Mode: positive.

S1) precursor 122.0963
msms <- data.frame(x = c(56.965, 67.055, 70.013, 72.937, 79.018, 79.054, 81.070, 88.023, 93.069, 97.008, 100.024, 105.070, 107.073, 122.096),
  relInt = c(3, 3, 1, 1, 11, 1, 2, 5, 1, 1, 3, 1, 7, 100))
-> C8H12N+; most likely C8H11N as [M+H]+. No structure assigned. Observed at 3.8 min.

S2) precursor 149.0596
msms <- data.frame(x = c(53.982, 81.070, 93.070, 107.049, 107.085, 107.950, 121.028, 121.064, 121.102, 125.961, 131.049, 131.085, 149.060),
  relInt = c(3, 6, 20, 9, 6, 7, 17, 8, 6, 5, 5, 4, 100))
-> C9H9O2+; most likely C9H8O2 as [M+H]+. No structure assigned. Observed at 3.6 min.
Ranked candidates: 2-Ethoxybenzoic acid, CCOc1ccccc1C(=O)O as [M+H-H2O]+ 0.09 | 2-methylidene-3H-1-benzofuran-3-ol, C=C1Oc2ccccc2C1O as [M+H]+ 0.05 | 6,6a-dihydro-1aH-indeno[2,3-b]oxiren-6-ol, OC1c2ccccc2C2OC12 as [M+H]+ 0.03 | other 0.83
Annotated peaks: 93.070: C7H9+ loss of C2O2 | 107.049: C7H7O+ loss of C2H2O | 121.028: C7H5O2+ loss of C2H4 | 121.064: C8H9O+ loss of CO | 131.049: C9H7O+ loss of H2O | 149.060: precursor

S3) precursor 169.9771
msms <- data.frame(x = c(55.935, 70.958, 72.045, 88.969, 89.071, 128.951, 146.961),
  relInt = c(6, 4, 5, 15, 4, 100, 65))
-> Reads as inorganic or metal-containing ion. Observed at 3.8 min.

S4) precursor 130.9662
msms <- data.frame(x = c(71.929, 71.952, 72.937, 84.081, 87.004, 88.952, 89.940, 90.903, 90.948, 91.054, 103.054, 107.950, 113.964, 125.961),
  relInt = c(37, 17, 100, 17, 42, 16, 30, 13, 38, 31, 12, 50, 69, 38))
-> Reads as inorganic or metal-containing ion. Observed at 3.9 min.

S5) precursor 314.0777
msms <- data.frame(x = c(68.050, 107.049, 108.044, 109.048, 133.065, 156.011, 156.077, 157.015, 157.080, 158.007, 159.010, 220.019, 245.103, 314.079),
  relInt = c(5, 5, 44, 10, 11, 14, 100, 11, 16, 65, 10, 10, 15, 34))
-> Low-mass fragments fit 156.077 C6H10N3O2+, 108.044 C6H6NO+. Formula: undetermined. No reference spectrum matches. Observed at 3.6 min.

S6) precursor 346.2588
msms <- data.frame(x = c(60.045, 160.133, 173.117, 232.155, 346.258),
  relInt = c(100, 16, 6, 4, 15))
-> Tentative composition C18H36NO5+. A better scan would help confirm this. Observed at 3.8 min.
Annotated peaks: 60.045: C2H6NO+ | 160.133: C8H18NO2+ | 173.117: C9H17O3+ | 232.155: C11H22NO4+ | 346.258: precursor

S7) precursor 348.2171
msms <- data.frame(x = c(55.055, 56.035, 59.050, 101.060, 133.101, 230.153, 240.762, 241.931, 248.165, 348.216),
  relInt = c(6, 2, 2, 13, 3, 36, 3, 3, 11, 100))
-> Tentative composition C20H30NO4+. Observed at 3.5 min.
Ranked candidates for C20H30NO4 [M]+: O=C(O)CCCCCCCC=Cc1cccc[n+]1CCCCC(=O)O (in silico) 0.13 | O=C(O)CCCCCCCC=Cc1ccc[n+](CCCCC(=O)O)c1 (in silico) 0.04 | other 0.83
Annotated peaks: 55.055: C4H7+ | 59.050: C3H7O+ | 101.060: C5H9O2+ | 133.101: C10H13+ | 230.153: C15H20NO+ | 248.165: C15H22NO2+ | 348.216: precursor

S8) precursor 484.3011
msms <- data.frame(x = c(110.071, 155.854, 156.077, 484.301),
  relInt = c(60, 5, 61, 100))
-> Tentative composition C24H42N3O7+. Class: Carboxylic acids and derivatives. A better scan would help confirm this. Observed at 3.7 min.
Annotated peaks: 110.071: C5H8N3+ | 156.077: C6H10N3O2+ | 484.301: precursor

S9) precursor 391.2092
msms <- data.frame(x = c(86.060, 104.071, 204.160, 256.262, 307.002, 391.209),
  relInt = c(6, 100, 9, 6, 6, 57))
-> Low-mass fragments fit 104.071 C4H10NO2+, 86.060 C4H8NO+. Formula: undetermined. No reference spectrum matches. Observed at 3.8 min.

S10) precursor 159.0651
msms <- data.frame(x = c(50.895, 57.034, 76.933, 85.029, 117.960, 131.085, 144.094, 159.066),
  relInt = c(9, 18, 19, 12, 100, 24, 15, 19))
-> Reads as inorganic or metal-containing ion. A better scan would help confirm this. Observed at 3.8 min.

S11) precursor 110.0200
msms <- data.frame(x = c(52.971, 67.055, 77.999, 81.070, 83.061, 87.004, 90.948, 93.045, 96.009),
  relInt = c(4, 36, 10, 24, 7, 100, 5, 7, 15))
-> Formula: undetermined. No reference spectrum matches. Observed at 3.9 min.

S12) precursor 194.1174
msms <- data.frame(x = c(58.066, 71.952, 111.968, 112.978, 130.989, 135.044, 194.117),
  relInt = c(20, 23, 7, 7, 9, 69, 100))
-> C11H16NO2+; most likely C11H16NO2 as [M]+. No structure assigned. Observed at 3.8 min.
Ranked candidates for C11H16NO2 [M]+: (4-carboxyphenyl)methyl-trimethylazanium, C[N+](C)(C)Cc1ccc(C(=O)O)cc1 0.48 | (3-carboxyphenyl)methyl-trimethylazanium, C[N+](C)(C)Cc1cccc(C(=O)O)c1 0.03 | other 0.49
Annotated peaks: 58.066: C3H8N+ | 135.044: C8H7O2+ loss of C3H9N | 194.117: precursor

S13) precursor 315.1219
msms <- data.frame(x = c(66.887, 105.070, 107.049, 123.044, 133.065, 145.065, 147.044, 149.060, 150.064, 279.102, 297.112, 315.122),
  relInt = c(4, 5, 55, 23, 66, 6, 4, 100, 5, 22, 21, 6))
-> C18H19O5+; most likely C18H18O5 as [M+H]+. No structure assigned. Observed at 3.5 min.
Ranked candidates for C18H18O5 [M+H]+: 4-Hydroxyenterolactone, O=C1OCC(Cc2cccc(O)c2)C1Cc1ccc(O)c(O)c1 0.23 | 4'-Hydroxyenterolactone, O=C1OCC(Cc2ccc(O)c(O)c2)C1Cc1cccc(O)c1 0.20 | 5-Hydroxyenterolactone, O=C1OCC(Cc2cccc(O)c2)C1Cc1cc(O)cc(O)c1 0.06 | 2'-Hydroxyenterolactone, O=C1OCC(Cc2cccc(O)c2O)C1Cc1cccc(O)c1 0.05 | other 0.46
Annotated peaks: 105.070: C8H9+ | 107.049: C7H7O+ | 123.044: C7H7O2+ | 133.065: C9H9O+ | 145.065: C10H9O+ | 147.044: C9H7O2+ | 149.060: C9H9O2+ | 279.102: C18H15O3+ loss of 2 H2O | 297.112: C18H17O4+ loss of H2O | 315.122: precursor

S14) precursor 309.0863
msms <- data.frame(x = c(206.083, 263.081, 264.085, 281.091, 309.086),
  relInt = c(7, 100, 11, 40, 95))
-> [M+H]+ of C17H12N2O4, probably Flazin, O=C(O)c1cc2c([nH]c3ccccc32)c(-c2ccc(CO)o2)n1. Observed at 3.8 min.
Ranked candidates for C17H12N2O4 [M+H]+: Flazin, O=C(O)c1cc2c([nH]c3ccccc32)c(-c2ccc(CO)o2)n1 0.74 | other 0.26
Annotated peaks: 263.081: C16H11N2O2+ loss of CH2O2 | 281.091: C16H13N2O3+ loss of CO | 309.086: precursor

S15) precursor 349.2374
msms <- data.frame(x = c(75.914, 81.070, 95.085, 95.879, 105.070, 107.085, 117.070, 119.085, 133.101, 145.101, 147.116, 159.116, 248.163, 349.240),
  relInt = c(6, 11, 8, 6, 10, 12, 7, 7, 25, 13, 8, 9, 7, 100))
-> Tentative formulas, best first: C21H33O4+ 0.77. Top candidate: [M+H]+ of C21H32O4. If C21H33O4+: main product ions: 159.116 C12H15+, 147.116 C11H15+, 145.101 C11H13+, 133.101 C10H13+, 119.085 C9H11+, 117.070 C9H9+, 107.085 C8H11+, 105.070 C8H9+, 95.085 C7H11+, 81.070 C6H9+. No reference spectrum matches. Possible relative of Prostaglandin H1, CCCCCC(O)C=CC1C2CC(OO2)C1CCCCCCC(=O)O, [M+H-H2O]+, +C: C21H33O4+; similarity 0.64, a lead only. Observed at 3.5 min.

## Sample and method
Source: Rattus norvegicus
MS platform: Q Exactive
Method: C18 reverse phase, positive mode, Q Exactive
Extract: 50% MeOH
Material: cecum
Setting: site MI
Dataset: CMI - SEED - Cecum Metabolomics
